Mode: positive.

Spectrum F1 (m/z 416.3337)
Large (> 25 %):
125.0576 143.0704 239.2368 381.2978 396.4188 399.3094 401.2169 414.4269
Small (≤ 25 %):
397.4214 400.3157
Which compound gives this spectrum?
Tentative composition C23H46NO5+. A better scan would help confirm this. It comes off at 465 s.
Peak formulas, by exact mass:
  125.0576: C7H9O2+
  143.0704: C7H11O3+
  239.2368: C16H31O+
  381.2978: C23H41O4+
  399.3094: C23H43O5+

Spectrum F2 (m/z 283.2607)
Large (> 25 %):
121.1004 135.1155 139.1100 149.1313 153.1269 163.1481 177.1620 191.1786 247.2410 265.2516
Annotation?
Tentative composition C18H35O2+. It comes off at 465 s.
Peak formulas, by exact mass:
  121.1004: C9H13+
  135.1155: C10H15+
  139.1100: C9H15O+
  149.1313: C11H17+
  153.1269: C10H17O+
  247.2410: C18H31+
  265.2516: C18H33O+

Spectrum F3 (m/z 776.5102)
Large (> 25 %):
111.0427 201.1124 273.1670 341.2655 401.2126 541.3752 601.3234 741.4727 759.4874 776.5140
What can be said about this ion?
Tentative composition C40H74NO13+. A better scan would help confirm this. It comes off at 466 s.
Peak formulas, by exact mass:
  111.0427: C6H7O2+
  201.1124: C10H17O4+
  273.1670: C14H25O5+
  341.2655: C20H37O4+
  541.3752: C30H53O8+
  741.4727: C40H69O12+
  759.4874: C40H71O13+
  776.5140: C40H74NO13+ (precursor)

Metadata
Organism or sample type: Homo sapiens
Acquired on: maXis
Preparation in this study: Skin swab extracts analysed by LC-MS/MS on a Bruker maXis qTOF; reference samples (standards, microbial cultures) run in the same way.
Material: skin swab
Title: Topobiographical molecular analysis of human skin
